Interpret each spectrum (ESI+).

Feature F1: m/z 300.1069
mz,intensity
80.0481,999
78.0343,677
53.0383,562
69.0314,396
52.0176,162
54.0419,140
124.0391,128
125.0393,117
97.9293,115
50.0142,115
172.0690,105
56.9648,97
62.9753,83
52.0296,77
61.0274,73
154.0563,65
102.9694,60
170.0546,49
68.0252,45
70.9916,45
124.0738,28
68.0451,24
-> Low-mass fragments fit 78.0343 C5H4N+, 61.0274 C2H5O2+, 52.0176 C3H2N+. No confident formula. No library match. Retention time: 0.4 min.

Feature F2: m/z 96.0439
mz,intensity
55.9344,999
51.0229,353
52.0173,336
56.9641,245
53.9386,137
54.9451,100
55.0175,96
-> Ion formula probably C5H6NO+. Much of the strong signal is not assigned to this ion. Retention time: 0.4 min.

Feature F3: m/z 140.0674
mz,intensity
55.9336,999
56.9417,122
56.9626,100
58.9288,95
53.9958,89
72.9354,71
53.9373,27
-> Ion formula C5H11NNaO2+; adduct and structure open. Another ion of the same compound would help confirm this. Much of the strong signal is not assigned to this ion. Retention time: 0.4 min.

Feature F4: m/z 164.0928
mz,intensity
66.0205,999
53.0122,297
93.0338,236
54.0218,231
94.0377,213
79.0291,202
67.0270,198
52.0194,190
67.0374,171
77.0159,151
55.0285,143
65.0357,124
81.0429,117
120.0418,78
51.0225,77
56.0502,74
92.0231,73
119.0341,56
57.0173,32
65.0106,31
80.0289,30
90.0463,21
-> [M+H]+ of C7H9N5, probably 6-dimethylaminopurine, CN(C)c1ncnc2nc[nH]c12. Confidence 0.84. Retention time: 0.5 min.
Assigned peaks: 119.0341: C5H3N4+ loss of C2H7N; 92.0231: C4H2N3+ loss of C3H8N2; 81.0429: C4H5N2+ loss of C3H5N3; 79.0291: C4H3N2+ loss of C3H7N3; 56.0502: C3H6N+ loss of C4H4N4; 55.0285: C2H3N2+ loss of C5H7N3; 53.0122: C2HN2+ loss of C5H9N3; 52.0194: C3H2N+ loss of C4H8N4; 51.0225: C4H3+ loss of C3H7N5
Candidates for C7H9N5 [M+H]+, with the chance of each: 6-dimethylaminopurine, CN(C)c1ncnc2nc[nH]c12 (0.84); none of these (0.16)

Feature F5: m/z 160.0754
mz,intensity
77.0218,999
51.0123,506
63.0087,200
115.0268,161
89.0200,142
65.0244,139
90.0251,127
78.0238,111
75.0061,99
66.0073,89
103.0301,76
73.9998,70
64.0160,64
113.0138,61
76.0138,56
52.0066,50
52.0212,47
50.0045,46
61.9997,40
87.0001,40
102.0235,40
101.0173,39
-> Ion formula C10H10NO+; adduct and structure open. A better scan would help confirm this. Much of the strong signal is not assigned to this ion. Retention time: 0.5 min.

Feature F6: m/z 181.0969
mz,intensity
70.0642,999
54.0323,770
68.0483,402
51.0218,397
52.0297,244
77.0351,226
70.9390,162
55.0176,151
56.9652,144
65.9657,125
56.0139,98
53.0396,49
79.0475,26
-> Ion formula probably C9H13N2O2+. Confidence 0.80. Retention time: 0.6 min.
Assigned peaks: 70.0642: C4H8N+ loss of C5H5NO2; 68.0483: C4H6N+ loss of C5H7NO2; 56.0139: C2H2NO+ loss of C7H11NO; 55.0176: C3H3O+ loss of C6H10N2O; 54.0323: C3H4N+ loss of C6H9NO2; 53.0396: C4H5+ loss of C5H8N2O2; 51.0218: C4H3+ loss of C5H10N2O2

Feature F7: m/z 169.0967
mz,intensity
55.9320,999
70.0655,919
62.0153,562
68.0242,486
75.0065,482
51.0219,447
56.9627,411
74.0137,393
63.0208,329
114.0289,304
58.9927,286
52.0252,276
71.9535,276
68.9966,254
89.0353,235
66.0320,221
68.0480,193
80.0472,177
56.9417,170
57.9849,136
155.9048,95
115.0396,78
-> Ion formula C8H13N2O2+; adduct and structure open. A better scan would help confirm this. Much of the strong signal is not assigned to this ion. Retention time: 0.7 min.

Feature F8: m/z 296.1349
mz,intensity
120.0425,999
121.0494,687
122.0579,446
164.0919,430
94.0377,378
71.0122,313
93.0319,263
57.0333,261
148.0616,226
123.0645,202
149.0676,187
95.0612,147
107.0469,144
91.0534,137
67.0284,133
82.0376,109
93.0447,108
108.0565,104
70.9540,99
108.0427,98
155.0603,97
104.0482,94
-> [M+H]+ of C12H17N5O4, probably N6,N6-Dimethyladenosine, CN(C)c1ncnc2c1ncn2C1OC(CO)C(O)C1O. Confidence 0.75. Retention time: 0.7 min.
Assigned peaks: 164.0919: C7H10N5+ (piece *n1cnc2c(N(C)C)ncnc21); 155.0603: C10H7N2+ loss of C2H11N3O4; 148.0616: C6H6N5+ loss of C6H12O4; 104.0482: C7H6N+ loss of C5H12N4O4; 95.0612: C5H7N2+; 93.0447: C5H5N2+; 91.0534: C7H7+; 71.0122: C3H3O2+; 67.0284: C3H3N2+; 57.0333: C3H5O+
Candidates for C12H17N5O4 [M+H]+, with the chance of each: N6,N6-Dimethyladenosine, CN(C)c1ncnc2c1ncn2C1OC(CO)C(O)C1O (0.75); none of these (0.25)

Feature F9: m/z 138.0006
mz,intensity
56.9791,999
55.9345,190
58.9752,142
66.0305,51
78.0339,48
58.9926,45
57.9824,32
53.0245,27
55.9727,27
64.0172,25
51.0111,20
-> Ion formula probably C6H4NOS+. Confidence 0.78. Retention time: 0.7 min.
Assigned peaks: 78.0339: C5H4N+ loss of COS; 56.9791: C2HS+ loss of C4H3NO
Candidates, with the chance of each: 2-ethynyl-1,3-thiazole-4-carbaldehyde, C#Cc1nc(C=O)cs1 as [M+H]+ (0.12); 2-ethenyl-1,3-thiazole-4-carboxylic acid, C=Cc1nc(C(=O)O)cs1 as [M+H-H2O]+ (0.11); none of these (0.77)

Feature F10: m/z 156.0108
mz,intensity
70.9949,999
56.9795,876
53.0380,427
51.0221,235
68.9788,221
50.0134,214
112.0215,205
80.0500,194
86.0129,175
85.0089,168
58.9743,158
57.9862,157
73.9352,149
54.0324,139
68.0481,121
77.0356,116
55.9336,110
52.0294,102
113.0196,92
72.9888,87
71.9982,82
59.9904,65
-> Ion formula probably C6H6NO2S+. A better scan would help confirm this. Confidence 0.74. Retention time: 0.7 min.
Assigned peaks: 112.0215: C5H6NS+ loss of CO2; 85.0089: C4H5S+ loss of C2HNO2; 80.0500: C5H6N+ loss of CO2S; 70.9949: C3H3S+ loss of C3H3NO2; 68.9788: C3HS+ loss of C3H5NO2; 68.0481: C4H6N+ loss of C2O2S; 59.9904: CH2NS+ loss of C5H4O2; 56.9795: C2HS+ loss of C4H5NO2; 54.0324: C3H4N+ loss of C3H2O2S; 53.0380: C4H5+ loss of C2HNO2S; 51.0221: C4H3+ loss of C2H3NO2S

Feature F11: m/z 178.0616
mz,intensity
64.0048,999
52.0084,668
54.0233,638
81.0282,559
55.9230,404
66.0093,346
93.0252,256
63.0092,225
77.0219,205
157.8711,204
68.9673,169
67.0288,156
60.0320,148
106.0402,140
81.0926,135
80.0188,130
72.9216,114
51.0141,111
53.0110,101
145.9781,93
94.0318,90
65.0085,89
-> Ion formula probably C8H8N3O2+. A better scan would help confirm this. Much of the strong signal is not assigned to this ion. Retention time: 0.8 min.

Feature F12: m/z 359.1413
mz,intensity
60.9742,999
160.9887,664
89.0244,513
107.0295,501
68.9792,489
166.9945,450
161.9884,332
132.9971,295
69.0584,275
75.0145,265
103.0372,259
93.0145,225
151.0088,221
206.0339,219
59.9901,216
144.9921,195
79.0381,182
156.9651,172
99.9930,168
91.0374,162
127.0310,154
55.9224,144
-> Low-mass fragments fit 103.0372 C4H7O3+, 91.0374 C3H7O3+, 79.0381 C2H7O3+. No confident formula. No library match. Retention time: 0.8 min.

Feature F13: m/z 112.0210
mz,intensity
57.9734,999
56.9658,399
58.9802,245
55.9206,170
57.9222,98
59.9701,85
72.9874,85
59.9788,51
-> Likely inorganic or metal-containing ion. A better scan would help confirm this. Confidence 0.77. Retention time: 0.8 min.

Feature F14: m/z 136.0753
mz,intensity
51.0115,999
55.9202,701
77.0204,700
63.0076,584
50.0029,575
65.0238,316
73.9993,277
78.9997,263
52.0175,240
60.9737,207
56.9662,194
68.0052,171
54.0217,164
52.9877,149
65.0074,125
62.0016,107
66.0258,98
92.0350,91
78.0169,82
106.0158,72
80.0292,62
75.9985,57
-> Ion formula probably C8H10NO+. A better scan would help confirm this. Much of the strong signal is not assigned to this ion. Retention time: 0.8 min.

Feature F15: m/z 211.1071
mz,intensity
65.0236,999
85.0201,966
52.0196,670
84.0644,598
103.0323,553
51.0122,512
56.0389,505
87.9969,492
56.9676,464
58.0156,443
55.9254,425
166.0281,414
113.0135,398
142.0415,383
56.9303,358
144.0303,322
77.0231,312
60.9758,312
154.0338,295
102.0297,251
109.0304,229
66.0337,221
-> Ion formula probably C10H15N2O3+. A better scan would help confirm this. Much of the strong signal is not assigned to this ion. Retention time: 0.9 min.

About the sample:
Species: Antarctic bacteria
Acquired on: Agilent QTOF
Medium: YES
Title: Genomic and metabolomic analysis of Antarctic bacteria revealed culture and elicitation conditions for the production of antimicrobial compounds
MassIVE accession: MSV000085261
